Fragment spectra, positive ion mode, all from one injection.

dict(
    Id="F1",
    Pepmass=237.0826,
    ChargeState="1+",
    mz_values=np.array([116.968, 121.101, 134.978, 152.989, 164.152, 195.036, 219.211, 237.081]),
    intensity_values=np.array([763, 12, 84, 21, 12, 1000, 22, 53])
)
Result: Likely calcium adduct ion: CaC8H21O3S+. Retention 10.4 min.

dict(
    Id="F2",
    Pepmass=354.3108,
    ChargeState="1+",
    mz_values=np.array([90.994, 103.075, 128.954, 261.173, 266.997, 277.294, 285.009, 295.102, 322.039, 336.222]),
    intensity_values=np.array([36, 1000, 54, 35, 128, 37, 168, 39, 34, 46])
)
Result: Reads as siloxane background ion. This scan alone may not settle the call. Retention 10.0 min.

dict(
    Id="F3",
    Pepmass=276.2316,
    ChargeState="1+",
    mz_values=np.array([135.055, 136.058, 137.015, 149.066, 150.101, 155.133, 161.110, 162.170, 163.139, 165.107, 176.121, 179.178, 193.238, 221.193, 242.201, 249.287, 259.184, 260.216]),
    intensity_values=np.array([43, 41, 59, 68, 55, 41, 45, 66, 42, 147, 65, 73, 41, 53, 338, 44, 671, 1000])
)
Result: Ion formula C18H30NO+; adduct and structure open. This scan alone may not settle the call. Much of the strong signal is not assigned to this ion. Retention 9.0 min.

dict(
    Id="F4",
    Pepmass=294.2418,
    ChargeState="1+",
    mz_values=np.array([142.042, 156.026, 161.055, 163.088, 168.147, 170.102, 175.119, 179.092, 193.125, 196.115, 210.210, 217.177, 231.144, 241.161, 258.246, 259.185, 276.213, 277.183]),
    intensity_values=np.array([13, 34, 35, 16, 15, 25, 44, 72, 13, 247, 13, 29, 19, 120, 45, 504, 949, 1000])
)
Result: Tentative composition C18H32NO2+. This scan alone may not settle the call. Much of the strong signal is not assigned to this ion. Retention 10.7 min.

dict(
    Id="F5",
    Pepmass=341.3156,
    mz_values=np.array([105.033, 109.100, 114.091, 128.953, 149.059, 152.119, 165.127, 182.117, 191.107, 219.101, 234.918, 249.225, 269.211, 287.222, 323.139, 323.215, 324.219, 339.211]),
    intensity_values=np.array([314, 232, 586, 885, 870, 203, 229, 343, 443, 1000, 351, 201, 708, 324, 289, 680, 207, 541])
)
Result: Tentative composition C20H41N2O2+. This scan alone may not settle the call. Retention 10.6 min.

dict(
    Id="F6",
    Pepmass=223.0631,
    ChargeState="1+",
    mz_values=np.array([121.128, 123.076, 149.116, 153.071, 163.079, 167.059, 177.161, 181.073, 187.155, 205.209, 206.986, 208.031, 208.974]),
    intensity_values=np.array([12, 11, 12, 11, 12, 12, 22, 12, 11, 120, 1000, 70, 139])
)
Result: Reads as siloxane background ion. This scan alone may not settle the call. Retention 11.1 min.

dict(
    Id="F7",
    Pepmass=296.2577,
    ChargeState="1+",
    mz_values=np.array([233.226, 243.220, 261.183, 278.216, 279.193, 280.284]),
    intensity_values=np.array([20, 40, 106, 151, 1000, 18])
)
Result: Ion formula C18H34NO2+; adduct and structure open. This scan alone may not settle the call. Much of the strong signal is not assigned to this ion. Retention 8.7 min.

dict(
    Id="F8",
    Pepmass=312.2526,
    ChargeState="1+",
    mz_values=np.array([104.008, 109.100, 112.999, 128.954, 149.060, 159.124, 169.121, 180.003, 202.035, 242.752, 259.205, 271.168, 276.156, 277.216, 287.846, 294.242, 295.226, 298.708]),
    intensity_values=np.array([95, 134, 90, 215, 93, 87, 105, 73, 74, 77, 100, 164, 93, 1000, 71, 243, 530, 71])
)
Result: Precursor loses NH3 to 295.226, H2O to 294.242, H2O + NH3 to 277.216. Ion formula C18H34NO3+; adduct and structure open. This scan alone may not settle the call. Retention 9.0 min.

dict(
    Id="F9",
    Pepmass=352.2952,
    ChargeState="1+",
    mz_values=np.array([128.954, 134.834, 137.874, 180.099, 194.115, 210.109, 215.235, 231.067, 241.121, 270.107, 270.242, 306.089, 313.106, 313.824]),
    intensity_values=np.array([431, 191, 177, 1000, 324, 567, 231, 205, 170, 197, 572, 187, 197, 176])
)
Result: Tentative composition C20H38N3O2+. This scan alone may not settle the call. Retention 8.7 min.

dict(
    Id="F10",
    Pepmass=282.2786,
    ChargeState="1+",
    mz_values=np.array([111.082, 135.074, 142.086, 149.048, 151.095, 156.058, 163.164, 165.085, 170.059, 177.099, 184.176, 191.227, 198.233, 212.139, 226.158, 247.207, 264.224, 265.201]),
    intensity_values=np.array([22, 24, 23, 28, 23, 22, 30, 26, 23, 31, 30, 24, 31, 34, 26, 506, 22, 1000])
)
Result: Tentative composition C18H36NO+. Much of the strong signal is not assigned to this ion. Retention 8.6 min.

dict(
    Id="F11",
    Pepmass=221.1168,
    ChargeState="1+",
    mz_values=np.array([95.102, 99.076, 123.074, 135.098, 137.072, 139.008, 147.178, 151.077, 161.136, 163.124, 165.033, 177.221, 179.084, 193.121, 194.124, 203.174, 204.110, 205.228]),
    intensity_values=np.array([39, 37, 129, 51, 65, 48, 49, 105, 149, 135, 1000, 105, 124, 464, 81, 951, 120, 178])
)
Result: Ion formula C13H17O3+; adduct and structure open. This scan alone may not settle the call. Much of the strong signal is not assigned to this ion. Retention 10.9 min.

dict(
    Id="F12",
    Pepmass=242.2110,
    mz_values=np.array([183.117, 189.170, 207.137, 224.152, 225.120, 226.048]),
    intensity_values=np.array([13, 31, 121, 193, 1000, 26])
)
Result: Tentative composition C14H28NO2+. Much of the strong signal is not assigned to this ion. Retention 8.2 min.

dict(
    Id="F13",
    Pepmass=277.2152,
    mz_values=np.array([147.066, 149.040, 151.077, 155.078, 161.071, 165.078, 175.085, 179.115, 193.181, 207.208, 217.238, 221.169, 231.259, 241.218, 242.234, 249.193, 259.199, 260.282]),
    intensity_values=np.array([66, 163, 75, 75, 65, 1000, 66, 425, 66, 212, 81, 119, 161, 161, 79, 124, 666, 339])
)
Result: Ion formula C18H29O2+; adduct and structure open. This scan alone may not settle the call. Much of the strong signal is not assigned to this ion. Retention 7.9 min.

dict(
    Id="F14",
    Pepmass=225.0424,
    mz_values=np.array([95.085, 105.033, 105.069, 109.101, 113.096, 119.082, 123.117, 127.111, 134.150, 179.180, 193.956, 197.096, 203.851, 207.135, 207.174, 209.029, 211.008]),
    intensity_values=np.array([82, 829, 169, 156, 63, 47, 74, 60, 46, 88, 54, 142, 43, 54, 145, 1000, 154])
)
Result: Low-mass fragments fit 105.069 C8H9+. Formula: undetermined. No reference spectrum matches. Retention 11.1 min.

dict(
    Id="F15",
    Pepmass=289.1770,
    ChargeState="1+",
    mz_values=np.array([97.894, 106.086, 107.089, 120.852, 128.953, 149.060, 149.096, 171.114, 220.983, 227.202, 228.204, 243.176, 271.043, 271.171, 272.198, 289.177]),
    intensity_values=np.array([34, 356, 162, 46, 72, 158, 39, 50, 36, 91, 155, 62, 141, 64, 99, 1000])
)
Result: Low-mass fragments fit 149.096 C10H13O+, 106.086 C4H12NO2+. Formula: undetermined. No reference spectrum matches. Retention 9.6 min.

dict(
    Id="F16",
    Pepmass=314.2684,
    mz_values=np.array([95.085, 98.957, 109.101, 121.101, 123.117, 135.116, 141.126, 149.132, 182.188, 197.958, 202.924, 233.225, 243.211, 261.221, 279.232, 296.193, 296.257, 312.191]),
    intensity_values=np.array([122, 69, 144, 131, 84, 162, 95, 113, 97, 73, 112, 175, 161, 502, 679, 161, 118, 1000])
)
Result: Precursor loses H2O + NH3 to 279.232. Likely formula C18H32O3 ([M+NH4]+, ion C18H36NO3+). Retention 9.6 min.

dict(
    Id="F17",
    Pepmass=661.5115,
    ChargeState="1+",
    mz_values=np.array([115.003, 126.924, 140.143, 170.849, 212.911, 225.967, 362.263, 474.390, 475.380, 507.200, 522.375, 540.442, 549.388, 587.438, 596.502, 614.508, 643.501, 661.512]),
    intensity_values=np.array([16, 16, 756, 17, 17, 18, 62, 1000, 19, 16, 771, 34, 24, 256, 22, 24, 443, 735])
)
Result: Precursor loses H2O to 643.501. Low-mass fragments fit 140.143 C9H18N+. Formula: undetermined. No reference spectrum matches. Retention 11.3 min.

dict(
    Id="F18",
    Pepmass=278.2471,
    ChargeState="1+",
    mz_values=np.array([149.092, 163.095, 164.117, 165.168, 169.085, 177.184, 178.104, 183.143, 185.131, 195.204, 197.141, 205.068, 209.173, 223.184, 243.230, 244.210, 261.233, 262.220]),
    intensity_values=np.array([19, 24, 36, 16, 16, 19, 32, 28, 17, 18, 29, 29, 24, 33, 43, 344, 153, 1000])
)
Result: Tentative composition C18H32NO+. This scan alone may not settle the call. Much of the strong signal is not assigned to this ion. Retention 11.0 min.

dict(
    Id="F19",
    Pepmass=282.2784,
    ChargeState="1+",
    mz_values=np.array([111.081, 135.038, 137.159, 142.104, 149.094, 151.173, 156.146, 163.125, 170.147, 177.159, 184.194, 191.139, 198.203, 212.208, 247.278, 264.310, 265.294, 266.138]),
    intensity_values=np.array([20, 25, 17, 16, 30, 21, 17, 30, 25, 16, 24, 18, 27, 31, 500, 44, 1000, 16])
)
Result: Ion formula C18H36NO+; adduct and structure open. This scan alone may not settle the call. Much of the strong signal is not assigned to this ion. Retention 10.7 min.

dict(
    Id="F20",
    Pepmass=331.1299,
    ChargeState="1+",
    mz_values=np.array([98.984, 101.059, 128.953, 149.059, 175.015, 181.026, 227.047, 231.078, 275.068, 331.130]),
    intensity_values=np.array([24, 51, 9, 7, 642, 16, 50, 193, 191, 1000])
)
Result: Precursor loses C4H8 to 275.068. Fragments: 275.068 C11H16O6P+, 231.078 C10H16O4P+, 175.015 C6H8O4P+, 101.059 C5H9O2+. Tentative composition C15H24O6P+. Retention 9.3 min.
Candidates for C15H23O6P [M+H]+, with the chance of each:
CCCCOP(=O)(OCC1(CO)COC1)Oc1ccccc1 (in silico): 0.15
other: 0.85

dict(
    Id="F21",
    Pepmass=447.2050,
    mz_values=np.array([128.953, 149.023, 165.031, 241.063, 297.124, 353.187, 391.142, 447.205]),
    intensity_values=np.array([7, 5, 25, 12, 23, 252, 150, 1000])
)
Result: Precursor loses C4H8 to 391.142. Ranked ion formulas (unconfirmed): C21H37O6P2+ (94% of fragment height). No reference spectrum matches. Retention 10.9 min.

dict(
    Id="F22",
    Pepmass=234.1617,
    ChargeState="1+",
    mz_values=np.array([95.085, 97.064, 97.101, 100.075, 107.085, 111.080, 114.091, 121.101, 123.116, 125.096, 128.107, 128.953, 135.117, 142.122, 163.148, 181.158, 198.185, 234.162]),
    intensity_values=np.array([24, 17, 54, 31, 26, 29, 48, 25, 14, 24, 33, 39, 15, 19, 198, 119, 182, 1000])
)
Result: Precursor loses HCl to 198.185. Tentative composition C12H25ClNO+. This scan alone may not settle the call. Retention 10.3 min.

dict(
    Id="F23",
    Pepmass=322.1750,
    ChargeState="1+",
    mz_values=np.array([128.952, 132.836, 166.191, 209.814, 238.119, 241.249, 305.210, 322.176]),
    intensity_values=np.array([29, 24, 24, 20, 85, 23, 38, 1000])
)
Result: Tentative composition C16H24N3O4+. Retention 8.5 min.

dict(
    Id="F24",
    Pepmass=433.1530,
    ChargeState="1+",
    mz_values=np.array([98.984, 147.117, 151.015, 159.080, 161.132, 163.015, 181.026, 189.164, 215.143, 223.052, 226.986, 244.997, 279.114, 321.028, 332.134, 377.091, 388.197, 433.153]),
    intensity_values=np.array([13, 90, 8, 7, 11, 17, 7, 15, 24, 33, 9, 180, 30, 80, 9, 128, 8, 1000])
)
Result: Precursor loses C4H8 to 377.091. Low-mass fragments fit 161.132 C12H17+, 147.117 C11H15+. Ranked ion formulas (unconfirmed): C19H31O7P2+ (94% of fragment height); C24H27NaO4P+ (94% of fragment height). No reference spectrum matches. Retention 9.6 min.

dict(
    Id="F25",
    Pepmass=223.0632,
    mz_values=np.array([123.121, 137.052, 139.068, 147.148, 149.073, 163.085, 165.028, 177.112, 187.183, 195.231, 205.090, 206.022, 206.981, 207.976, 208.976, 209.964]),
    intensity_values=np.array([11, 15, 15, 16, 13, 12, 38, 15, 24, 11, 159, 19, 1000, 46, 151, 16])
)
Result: Reads as siloxane background ion. This scan alone may not settle the call. Retention 8.1 min.

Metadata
Sample origin: Homo sapiens
Acquired on: LTQ Orbitrap Velos
Sample metadata: time: 3 hours; method: lipidomics, positive mode; treatment: MERS-CoV delta16 mutant infection; material: Calu-3 2B4 cells
Title: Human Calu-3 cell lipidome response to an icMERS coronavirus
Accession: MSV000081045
